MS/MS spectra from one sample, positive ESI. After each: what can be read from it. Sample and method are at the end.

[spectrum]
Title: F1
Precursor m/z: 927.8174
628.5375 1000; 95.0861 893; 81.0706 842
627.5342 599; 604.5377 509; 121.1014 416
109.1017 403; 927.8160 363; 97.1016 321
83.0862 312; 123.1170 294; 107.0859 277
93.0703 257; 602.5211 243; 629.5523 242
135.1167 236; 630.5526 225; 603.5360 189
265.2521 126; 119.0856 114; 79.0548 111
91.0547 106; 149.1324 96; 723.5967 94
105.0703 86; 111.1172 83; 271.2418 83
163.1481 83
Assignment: Ion formula C59H108NO6+; adduct and structure open. Likely class: Glycerolipids. The selected precursor is its M+1 isotope peak. RT 31.5 min.

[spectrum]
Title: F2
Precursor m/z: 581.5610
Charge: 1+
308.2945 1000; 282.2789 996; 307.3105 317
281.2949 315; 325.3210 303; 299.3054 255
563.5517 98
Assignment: Likely formula C36H72N2O3 ([M+H]+, ion C36H73N2O3+). RT 31.5 min.

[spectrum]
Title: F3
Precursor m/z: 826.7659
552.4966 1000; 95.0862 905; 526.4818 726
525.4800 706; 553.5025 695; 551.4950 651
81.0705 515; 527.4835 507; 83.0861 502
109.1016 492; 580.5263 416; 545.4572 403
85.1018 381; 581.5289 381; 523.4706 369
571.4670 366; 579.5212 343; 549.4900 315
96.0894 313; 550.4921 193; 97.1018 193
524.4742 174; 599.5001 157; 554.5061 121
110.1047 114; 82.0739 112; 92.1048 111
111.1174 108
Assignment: By mass alone: 111.1174 C8H15+, 109.1016 C8H13+, 97.1018 C7H13+, 95.0862 C7H11+, 85.1018 C6H13+, 83.0861 C6H11+, 81.0705 C6H9+. RT 31.5 min.

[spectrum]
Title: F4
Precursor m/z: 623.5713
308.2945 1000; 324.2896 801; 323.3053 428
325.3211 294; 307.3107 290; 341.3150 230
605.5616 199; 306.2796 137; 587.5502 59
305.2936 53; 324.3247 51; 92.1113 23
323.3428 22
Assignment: Likely formula C38H74N2O4 ([M+H]+, ion C38H75N2O4+). RT 31.5 min.

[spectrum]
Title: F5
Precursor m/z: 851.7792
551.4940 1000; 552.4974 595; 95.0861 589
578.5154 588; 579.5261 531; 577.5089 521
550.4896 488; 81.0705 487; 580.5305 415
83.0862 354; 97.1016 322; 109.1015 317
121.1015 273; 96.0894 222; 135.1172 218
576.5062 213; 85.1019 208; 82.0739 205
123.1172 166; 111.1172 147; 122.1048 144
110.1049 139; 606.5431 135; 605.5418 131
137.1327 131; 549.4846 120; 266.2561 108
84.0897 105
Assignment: Best ion formula, uncertain: C52H103N2O6+. This ion alone may not settle the call. RT 31.5 min.
Annotated peaks: 605.5418 = C38H71NO4+•; 580.5305 = C36H70NO4+; 578.5154 = C36H68NO4+; 577.5089 = C36H67NO4+•; 549.4846 = C30H65N2O6+; 137.1327 = C10H17+; 135.1172 = C10H15+; 123.1172 = C9H15+; 121.1015 = C9H13+; 111.1172 = C8H15+; 109.1015 = C8H13+; 97.1016 = C7H13+; 95.0861 = C7H11+; 85.1019 = C6H13+; 83.0862 = C6H11+; 81.0705 = C6H9+

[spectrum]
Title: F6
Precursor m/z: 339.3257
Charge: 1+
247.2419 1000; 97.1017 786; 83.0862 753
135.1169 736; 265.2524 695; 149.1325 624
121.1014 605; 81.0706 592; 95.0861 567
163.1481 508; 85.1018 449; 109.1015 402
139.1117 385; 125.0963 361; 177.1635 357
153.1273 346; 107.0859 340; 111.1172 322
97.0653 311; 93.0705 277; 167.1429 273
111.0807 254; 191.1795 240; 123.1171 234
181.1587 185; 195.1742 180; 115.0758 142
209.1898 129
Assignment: Ion formula C22H43O2+; adduct and structure open. Likely class: Fatty Acyls. RT 31.5 min.
Annotated peaks: 209.1898 = C14H25O+; 195.1742 = C13H23O+; 181.1587 = C12H21O+; 177.1635 = C13H21+; 167.1429 = C11H19O+; 163.1481 = C12H19+; 153.1273 = C10H17O+; 149.1325 = C11H17+; 139.1117 = C9H15O+; 135.1169 = C10H15+; 125.0963 = C8H13O+; 123.1171 = C9H15+; 121.1014 = C9H13+; 115.0758 = C6H11O2+; 111.1172 = C8H15+; 111.0807 = C7H11O+; 109.1015 = C8H13+; 107.0859 = C8H11+; 97.1017 = C7H13+; 97.0653 = C6H9O+; 95.0861 = C7H11+; 93.0705 = C7H9+; 85.1018 = C6H13+; 83.0862 = C6H11+; 81.0706 = C6H9+

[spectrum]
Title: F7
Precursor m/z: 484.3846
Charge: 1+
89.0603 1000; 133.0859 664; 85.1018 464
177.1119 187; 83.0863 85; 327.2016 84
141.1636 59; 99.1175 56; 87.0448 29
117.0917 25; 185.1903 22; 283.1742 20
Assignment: [M+NH4]+ of C24H50O8; a weak lead is CCCCCCCCCCOCCOCCOCCOCCOCCOCCOCCO or something close to it. Likely class: Organooxygen compounds. RT 31.6 min.
Chance of each structure for C24H50O8 [M+NH4]+: CCCCCCCCCCOCCOCCOCCOCCOCCOCCOCCO 0.54; not listed 0.46
Annotated peaks: 327.2016 = C14H31O8+; 177.1119 = C8H17O4+; 141.1636 = C10H21+; 133.0859 = C6H13O3+; 99.1175 = C7H15+; 89.0603 = C4H9O2+; 85.1018 = C6H13+; 83.0863 = C6H11+

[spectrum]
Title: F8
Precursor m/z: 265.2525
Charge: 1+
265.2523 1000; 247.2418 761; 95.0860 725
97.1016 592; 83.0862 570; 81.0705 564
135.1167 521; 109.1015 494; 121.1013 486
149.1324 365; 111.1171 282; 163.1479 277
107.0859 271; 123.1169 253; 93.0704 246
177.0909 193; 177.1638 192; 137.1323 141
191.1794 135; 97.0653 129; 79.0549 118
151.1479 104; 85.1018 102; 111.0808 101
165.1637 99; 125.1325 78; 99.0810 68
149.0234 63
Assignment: Ion formula C18H33O+; adduct and structure open. Likely class: Fatty Acyls. RT 31.6 min.
Annotated peaks: 265.2523 = C18H33O+ (precursor); 191.1794 = C14H23+ loss of C4H10O; 177.1638 = C13H21+ loss of C5H12O; 165.1637 = C12H21+; 163.1479 = C12H19+; 151.1479 = C11H19+; 149.1324 = C11H17+; 137.1323 = C10H17+; 135.1167 = C10H15+; 125.1325 = C9H17+; 123.1169 = C9H15+; 121.1013 = C9H13+; 111.1171 = C8H15+; 111.0808 = C7H11O+; 109.1015 = C8H13+; 107.0859 = C8H11+; 99.0810 = C6H11O+; 97.1016 = C7H13+; 97.0653 = C6H9O+; 95.0860 = C7H11+; 93.0704 = C7H9+; 85.1018 = C6H13+; 83.0862 = C6H11+; 81.0705 = C6H9+; 79.0549 = C6H7+

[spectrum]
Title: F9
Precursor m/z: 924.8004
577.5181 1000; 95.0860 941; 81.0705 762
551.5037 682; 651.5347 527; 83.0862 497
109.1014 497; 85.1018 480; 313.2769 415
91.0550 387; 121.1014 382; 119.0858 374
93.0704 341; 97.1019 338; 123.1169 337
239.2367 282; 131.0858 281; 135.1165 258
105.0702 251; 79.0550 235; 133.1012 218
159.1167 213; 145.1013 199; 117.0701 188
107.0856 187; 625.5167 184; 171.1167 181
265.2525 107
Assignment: Ion formula C59H106NO6+; adduct and structure open. Likely class: Glycerolipids. RT 31.6 min.
Annotated peaks: 313.2769 = C22H35N+•; 171.1167 = C13H15+; 159.1167 = C12H15+; 145.1013 = C11H13+; 135.1165 = C10H15+; 133.1012 = C10H13+; 131.0858 = C10H11+; 123.1169 = C9H15+; 121.1014 = C9H13+; 119.0858 = C9H11+; 117.0701 = C9H9+; 109.1014 = C8H13+; 107.0856 = C8H11+; 105.0702 = C8H9+; 97.1019 = C7H13+; 95.0860 = C7H11+; 93.0704 = C7H9+; 91.0550 = C7H7+; 85.1018 = C6H13+; 83.0862 = C6H11+; 81.0705 = C6H9+; 79.0550 = C6H7+

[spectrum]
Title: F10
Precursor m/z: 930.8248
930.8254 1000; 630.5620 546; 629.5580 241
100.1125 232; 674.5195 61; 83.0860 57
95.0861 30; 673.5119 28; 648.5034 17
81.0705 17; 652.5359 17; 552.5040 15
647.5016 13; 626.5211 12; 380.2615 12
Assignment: By mass alone: 100.1125 C6H14N+, 95.0861 C7H11+, 83.0860 C6H11+. RT 31.6 min.

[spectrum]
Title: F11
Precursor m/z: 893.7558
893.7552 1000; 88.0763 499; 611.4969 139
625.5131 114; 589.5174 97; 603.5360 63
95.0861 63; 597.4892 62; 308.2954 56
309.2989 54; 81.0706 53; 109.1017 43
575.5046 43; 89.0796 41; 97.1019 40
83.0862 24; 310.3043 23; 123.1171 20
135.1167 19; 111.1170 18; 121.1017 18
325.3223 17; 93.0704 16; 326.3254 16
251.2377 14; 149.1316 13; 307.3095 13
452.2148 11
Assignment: Ion formula C56H102NaO6+; adduct and structure open. This ion alone may not settle the call. RT 31.7 min.

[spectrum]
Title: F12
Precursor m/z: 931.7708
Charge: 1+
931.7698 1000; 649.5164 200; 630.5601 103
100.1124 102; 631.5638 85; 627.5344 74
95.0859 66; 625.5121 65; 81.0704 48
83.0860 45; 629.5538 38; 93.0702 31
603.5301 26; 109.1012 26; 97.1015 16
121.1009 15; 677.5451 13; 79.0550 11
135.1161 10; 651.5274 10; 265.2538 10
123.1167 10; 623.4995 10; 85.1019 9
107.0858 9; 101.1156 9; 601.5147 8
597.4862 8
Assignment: By mass alone: 109.1012 C8H13+, 100.1124 C6H14N+, 97.1015 C7H13+, 95.0859 C7H11+, 93.0702 C7H9+, 83.0860 C6H11+, 81.0704 C6H9+, 79.0550 C6H7+. RT 31.7 min.

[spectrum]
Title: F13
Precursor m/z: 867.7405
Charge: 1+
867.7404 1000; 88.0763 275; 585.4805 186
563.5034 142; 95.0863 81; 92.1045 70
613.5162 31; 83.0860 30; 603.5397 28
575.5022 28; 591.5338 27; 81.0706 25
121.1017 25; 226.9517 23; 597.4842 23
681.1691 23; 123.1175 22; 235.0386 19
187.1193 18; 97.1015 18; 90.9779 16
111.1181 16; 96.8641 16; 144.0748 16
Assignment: Ion formula C54H100NaO6+; adduct and structure open. This ion alone may not settle the call. RT 31.7 min.

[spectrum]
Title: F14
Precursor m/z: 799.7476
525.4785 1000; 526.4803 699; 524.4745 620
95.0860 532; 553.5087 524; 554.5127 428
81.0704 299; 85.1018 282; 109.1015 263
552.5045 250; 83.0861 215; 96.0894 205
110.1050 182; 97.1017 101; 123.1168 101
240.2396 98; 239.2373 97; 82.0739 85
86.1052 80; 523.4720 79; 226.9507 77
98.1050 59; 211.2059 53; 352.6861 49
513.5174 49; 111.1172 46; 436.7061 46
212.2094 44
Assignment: By mass alone: 109.1015 C8H13+, 97.1017 C7H13+, 95.0860 C7H11+, 85.1018 C6H13+, 83.0861 C6H11+, 81.0704 C6H9+. RT 31.7 min.

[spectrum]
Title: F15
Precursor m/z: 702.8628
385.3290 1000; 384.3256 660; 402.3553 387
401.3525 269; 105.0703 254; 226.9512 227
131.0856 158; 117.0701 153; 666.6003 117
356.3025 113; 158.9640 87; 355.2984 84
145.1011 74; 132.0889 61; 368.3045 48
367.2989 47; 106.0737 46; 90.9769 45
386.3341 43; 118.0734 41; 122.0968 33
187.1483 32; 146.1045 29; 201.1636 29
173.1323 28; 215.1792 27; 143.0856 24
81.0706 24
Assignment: By mass alone: 131.0856 C10H11+, 117.0701 C9H9+, 105.0703 C8H9+. RT 31.7 min.

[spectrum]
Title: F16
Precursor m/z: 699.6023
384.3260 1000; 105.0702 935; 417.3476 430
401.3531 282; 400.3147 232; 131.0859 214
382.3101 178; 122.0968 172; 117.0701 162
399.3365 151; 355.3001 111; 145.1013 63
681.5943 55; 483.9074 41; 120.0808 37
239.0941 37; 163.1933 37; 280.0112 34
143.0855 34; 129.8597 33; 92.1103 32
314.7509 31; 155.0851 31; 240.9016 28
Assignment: Best ion formula, uncertain: C44H79N2O4+. RT 31.7 min.
Chance of each structure for C44H78N2O4 [M+H]+: CCCCCCC(O)CC=CCCCCCCCC(=O)NCc1cccc(CNC(=O)CCCCCCCCCCC(O)CCCCCC)c1 (in silico) 0.15; not listed 0.85
Annotated peaks: 681.5943 = C44H77N2O3+ loss of H2O; 401.3531 = C26H45N2O+; 355.3001 = C25H39O+; 145.1013 = C11H13+; 131.0859 = C10H11+; 122.0968 = C8H12N+; 117.0701 = C9H9+; 105.0702 = C8H9+

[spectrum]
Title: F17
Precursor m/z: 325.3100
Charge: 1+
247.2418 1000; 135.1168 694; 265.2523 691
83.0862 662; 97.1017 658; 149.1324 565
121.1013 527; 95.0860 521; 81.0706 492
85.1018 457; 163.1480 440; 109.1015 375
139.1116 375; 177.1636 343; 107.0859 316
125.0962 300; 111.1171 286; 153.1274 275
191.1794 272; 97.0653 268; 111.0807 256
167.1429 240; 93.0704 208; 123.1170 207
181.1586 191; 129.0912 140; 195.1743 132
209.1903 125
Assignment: By mass alone: 129.0912 C7H13O2+, 125.0962 C8H13O+, 123.1170 C9H15+, 121.1013 C9H13+, 111.1171 C8H15+, 111.0807 C7H11O+, 109.1015 C8H13+, 107.0859 C8H11+, 97.1017 C7H13+, 97.0653 C6H9O+, 95.0860 C7H11+, 93.0704 C7H9+, 85.1018 C6H13+, 83.0862 C6H11+, 81.0706 C6H9+. RT 31.7 min.

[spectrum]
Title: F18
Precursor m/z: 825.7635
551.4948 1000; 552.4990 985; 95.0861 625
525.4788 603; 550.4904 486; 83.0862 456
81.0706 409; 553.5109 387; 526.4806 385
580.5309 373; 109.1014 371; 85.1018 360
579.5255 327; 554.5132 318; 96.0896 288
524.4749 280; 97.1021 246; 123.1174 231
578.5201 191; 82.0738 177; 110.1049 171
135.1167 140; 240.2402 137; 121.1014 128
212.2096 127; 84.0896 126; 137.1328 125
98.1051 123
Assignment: By mass alone: 137.1328 C10H17+, 123.1174 C9H15+, 121.1014 C9H13+, 109.1014 C8H13+, 97.1021 C7H13+, 95.0861 C7H11+, 85.1018 C6H13+, 83.0862 C6H11+, 81.0706 C6H9+. RT 31.7 min.

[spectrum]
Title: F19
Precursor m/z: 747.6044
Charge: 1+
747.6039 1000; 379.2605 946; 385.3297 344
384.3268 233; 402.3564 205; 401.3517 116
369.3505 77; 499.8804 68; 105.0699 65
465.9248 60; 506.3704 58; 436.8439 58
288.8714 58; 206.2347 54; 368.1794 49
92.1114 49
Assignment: Ion formula C51H80NaO2+; adduct and structure open. This ion alone may not settle the call. RT 31.8 min.

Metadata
Organism or sample type: Homo sapiens
Acquired on: Exactive (Thermo Scientific)
Study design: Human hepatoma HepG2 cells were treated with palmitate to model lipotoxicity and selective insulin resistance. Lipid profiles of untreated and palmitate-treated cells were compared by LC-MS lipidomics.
Treatment: untreated control
Material: hepatoma cells
Strain: HepG2
Extract: chloroform/methanol
Project: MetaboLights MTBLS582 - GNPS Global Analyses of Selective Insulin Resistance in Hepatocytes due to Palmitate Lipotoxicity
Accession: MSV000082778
